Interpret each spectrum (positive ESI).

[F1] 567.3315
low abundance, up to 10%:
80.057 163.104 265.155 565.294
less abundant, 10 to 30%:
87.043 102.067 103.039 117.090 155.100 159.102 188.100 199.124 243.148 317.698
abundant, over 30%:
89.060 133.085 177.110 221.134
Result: By mass alone: 159.102 C8H15O3+, 103.039 C4H7O3+, 89.060 C4H9O2+, 87.043 C4H7O2+. Often a marker: 89.060 (polyethylene glycol unit); isomers are possible. No formula scored well. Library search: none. Elutes at 3.6 min.

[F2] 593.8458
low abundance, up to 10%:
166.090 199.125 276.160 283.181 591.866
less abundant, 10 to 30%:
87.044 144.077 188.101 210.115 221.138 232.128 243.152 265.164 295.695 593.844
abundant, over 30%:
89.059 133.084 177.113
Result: By mass alone: 89.059 C4H9O2+, 87.044 C4H7O2+. Often a marker: 89.059 (polyethylene glycol unit); isomers are possible. No formula scored well. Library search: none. Elutes at 3.6 min.

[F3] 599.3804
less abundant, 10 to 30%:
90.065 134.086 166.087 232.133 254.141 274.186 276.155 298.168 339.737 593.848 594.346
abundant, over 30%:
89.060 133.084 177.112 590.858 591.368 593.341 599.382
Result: By mass alone: 89.060 C4H9O2+. Often a marker: 89.060 (polyethylene glycol unit); isomers are possible. No formula scored well. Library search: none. Elutes at 3.6 min.

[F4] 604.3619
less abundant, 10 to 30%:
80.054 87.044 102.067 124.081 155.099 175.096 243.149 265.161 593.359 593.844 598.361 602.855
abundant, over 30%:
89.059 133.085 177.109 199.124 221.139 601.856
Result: By mass alone: 89.059 C4H9O2+, 87.044 C4H7O2+. Often a marker: 89.059 (polyethylene glycol unit); isomers are possible. No formula scored well. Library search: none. Elutes at 3.6 min.

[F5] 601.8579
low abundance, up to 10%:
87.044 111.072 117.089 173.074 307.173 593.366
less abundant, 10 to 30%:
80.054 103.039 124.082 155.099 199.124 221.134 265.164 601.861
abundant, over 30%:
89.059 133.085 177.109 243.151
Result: By mass alone: 103.039 C4H7O3+, 89.059 C4H9O2+, 87.044 C4H7O2+. Often a marker: 89.059 (polyethylene glycol unit); isomers are possible. No formula scored well. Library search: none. Elutes at 3.6 min.

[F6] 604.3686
low abundance, up to 10%:
102.067 117.090 [C6H13O2+] 124.080 134.085 146.093 155.099 287.182
less abundant, 10 to 30%:
87.044 [C4H7O2+] 131.070 [C6H11O3+] 199.127 243.151 265.165 [C12H25O6+] 601.871 602.359
abundant, over 30%:
89.059 [C4H9O2+] 133.085 [C6H13O3+] 177.111 [C8H17O4+] 221.138 [C10H21O5+]
Result: Ion formula probably C30H54NO11+. This scan alone may not settle the call. Elutes at 3.6 min.

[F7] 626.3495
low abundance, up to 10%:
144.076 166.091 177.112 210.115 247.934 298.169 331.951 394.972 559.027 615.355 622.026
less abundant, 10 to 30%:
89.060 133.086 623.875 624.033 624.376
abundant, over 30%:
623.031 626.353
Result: Ion formula probably C30H53NNaO11+. This ion alone may not settle the call. Some main peaks are unassigned, so the spectrum may be mixed. Elutes at 3.6 min.

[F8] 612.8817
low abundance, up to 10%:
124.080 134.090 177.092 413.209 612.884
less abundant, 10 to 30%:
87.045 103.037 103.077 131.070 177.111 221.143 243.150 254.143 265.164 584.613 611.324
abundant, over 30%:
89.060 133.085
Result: By mass alone: 131.070 C6H11O3+, 89.060 C4H9O2+. Often a marker: 89.060 (polyethylene glycol unit); isomers are possible. No formula scored well. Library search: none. Elutes at 3.6 min.

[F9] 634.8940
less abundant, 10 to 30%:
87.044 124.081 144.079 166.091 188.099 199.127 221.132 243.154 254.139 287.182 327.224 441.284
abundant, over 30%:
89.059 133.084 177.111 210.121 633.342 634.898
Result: By mass alone: 89.059 C4H9O2+, 87.044 C4H7O2+. Often a marker: 89.059 (polyethylene glycol unit); isomers are possible. No formula scored well. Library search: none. Elutes at 3.7 min.

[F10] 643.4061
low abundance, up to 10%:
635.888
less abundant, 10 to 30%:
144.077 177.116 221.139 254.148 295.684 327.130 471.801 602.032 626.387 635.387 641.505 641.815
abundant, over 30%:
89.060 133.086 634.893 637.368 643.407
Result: By mass alone: 133.086 C6H13O3+, 89.060 C4H9O2+. Often a marker: 133.086 (polyethylene glycol unit), 89.060 (polyethylene glycol unit); isomers are possible. No formula scored well. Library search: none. Elutes at 3.7 min.

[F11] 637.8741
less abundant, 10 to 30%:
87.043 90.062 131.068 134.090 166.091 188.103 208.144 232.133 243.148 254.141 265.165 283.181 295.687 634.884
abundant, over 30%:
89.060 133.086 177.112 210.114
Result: By mass alone: 133.086 C6H13O3+, 89.060 C4H9O2+, 87.043 C4H7O2+. Often a marker: 133.086 (polyethylene glycol unit), 89.060 (polyethylene glycol unit); isomers are possible. No formula scored well. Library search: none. Elutes at 3.7 min.

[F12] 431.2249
low abundance, up to 10%:
80.055 124.079 155.098 164.101 166.089 175.095 178.110 188.108 210.116 241.823 298.166 421.218 429.224
less abundant, 10 to 30%:
89.060 [C4H9O2+] 102.067 133.085 [C6H13O3+] 177.112 [C8H17O4+]
abundant, over 30%:
431.224 [precursor]
Result: Ion C19H36NaO9+, likely [M+Na]+ of C19H36O9; structure open. This ion alone may not settle the call. Elutes at 3.7 min.

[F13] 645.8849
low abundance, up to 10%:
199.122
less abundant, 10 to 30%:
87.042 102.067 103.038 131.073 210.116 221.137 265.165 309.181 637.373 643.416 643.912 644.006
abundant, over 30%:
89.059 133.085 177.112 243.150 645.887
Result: By mass alone: 103.038 C4H7O3+, 89.059 C4H9O2+. Often a marker: 89.059 (polyethylene glycol unit); isomers are possible. No formula scored well. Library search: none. Elutes at 3.7 min.

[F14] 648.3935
less abundant, 10 to 30%:
80.053 87.044 [C4H7O2+] 102.067 103.038 [C4H7O3+] 155.097 175.093 199.124 239.142 [C17H19O+] 265.166 [C12H25O6+] 397.246 [C21H35NO6+•] 637.372 641.880 645.834 645.884
abundant, over 30%:
89.059 [C4H9O2+] 133.085 [C6H13O3+] 177.111 [C8H17O4+] 221.137 [C10H21O5+]
Result: Ion formula probably C32H58NO12+. This scan alone may not settle the call. Elutes at 3.7 min.

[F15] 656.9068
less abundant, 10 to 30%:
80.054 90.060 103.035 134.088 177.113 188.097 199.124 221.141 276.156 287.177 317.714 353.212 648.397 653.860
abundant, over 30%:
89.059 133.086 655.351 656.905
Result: By mass alone: 133.086 C6H13O3+, 89.059 C4H9O2+. Often a marker: 133.086 (polyethylene glycol unit), 89.059 (polyethylene glycol unit); isomers are possible. No formula scored well. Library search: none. Elutes at 3.7 min.

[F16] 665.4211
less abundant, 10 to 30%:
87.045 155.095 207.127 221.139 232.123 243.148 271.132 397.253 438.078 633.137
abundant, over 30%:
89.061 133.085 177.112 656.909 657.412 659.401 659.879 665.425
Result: Ion formula probably C32H66KO11+. This scan alone may not settle the call. Elutes at 3.7 min.

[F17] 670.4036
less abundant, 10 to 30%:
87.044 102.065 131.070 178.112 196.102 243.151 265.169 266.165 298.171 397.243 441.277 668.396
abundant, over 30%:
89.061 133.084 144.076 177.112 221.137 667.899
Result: Ion formula probably C31H60NO14+. This scan alone may not settle the call. Elutes at 3.7 min.

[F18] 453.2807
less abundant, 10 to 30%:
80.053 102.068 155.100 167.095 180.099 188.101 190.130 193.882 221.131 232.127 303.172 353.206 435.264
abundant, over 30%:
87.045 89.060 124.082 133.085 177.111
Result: By mass alone: 89.060 C4H9O2+, 87.045 C4H7O2+. Often a marker: 89.060 (polyethylene glycol unit); isomers are possible. No formula scored well. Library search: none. Elutes at 3.7 min.

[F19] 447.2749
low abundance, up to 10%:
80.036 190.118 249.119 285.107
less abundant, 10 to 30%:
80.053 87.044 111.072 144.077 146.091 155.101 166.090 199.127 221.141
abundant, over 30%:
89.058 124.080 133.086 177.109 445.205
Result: Ion formula probably C26H39O6+. This scan alone may not settle the call. Some main peaks are unassigned, so the spectrum may be mixed. Elutes at 3.7 min.

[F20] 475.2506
low abundance, up to 10%:
80.056 102.070 144.078 155.102 188.102 199.126 207.051 [C7H11O7+] 210.114 221.116 221.137 [C10H21O5+] 243.154 270.841 393.208 [C16H34NaO9+ (C5H6O lost)]
less abundant, 10 to 30%:
89.060 [C4H9O2+] 133.085 [C6H13O3+] 166.087 177.111 [C8H17O4+]
abundant, over 30%:
475.252 [precursor]
Result: Ion C21H40NaO10+, likely [M+Na]+ of C21H40O10; structure open. This ion alone may not settle the call. Elutes at 3.7 min.

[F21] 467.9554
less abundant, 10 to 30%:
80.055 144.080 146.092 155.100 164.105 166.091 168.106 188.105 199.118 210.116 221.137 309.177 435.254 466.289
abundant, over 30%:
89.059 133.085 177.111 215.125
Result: By mass alone: 146.092 C5H12N3O2+, 89.059 C4H9O2+. Often a marker: 89.059 (polyethylene glycol unit); isomers are possible. No formula scored well. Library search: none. Elutes at 3.7 min.

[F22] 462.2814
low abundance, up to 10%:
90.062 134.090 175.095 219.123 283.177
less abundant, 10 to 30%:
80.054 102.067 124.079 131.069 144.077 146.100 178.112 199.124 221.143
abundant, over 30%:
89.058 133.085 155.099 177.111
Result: Ion formula probably C26H40NO6+. This scan alone may not settle the call. Elutes at 3.7 min.

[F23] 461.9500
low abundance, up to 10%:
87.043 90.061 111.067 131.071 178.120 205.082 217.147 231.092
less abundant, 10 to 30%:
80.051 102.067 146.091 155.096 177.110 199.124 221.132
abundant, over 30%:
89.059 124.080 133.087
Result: By mass alone: 146.091 C5H12N3O2+, 133.087 C6H13O3+, 131.071 C6H11O3+, 89.059 C4H9O2+. Often a marker: 133.087 (polyethylene glycol unit), 89.059 (polyethylene glycol unit); isomers are possible. No formula scored well. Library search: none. Elutes at 3.7 min.

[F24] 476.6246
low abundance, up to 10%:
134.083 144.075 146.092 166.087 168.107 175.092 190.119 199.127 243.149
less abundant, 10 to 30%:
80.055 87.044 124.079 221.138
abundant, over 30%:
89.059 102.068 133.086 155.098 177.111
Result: By mass alone: 146.092 C5H12N3O2+, 144.075 C5H10N3O2+, 89.059 C4H9O2+, 87.044 C4H7O2+. Often a marker: 89.059 (polyethylene glycol unit); isomers are possible. No formula scored well. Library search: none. Elutes at 3.8 min.

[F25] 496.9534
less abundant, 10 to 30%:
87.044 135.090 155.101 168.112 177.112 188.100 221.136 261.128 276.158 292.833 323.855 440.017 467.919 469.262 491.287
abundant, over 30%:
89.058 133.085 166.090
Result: By mass alone: 168.112 C8H14N3O+, 87.044 C4H7O2+. No formula scored well. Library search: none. Elutes at 3.8 min.

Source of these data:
Source: Homo sapiens
MS platform: maXis
Study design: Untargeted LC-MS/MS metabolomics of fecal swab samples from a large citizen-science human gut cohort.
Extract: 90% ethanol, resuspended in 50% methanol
Material: feces
Project: AmericanGut3K dataset
Keywords: Fecal
Accession: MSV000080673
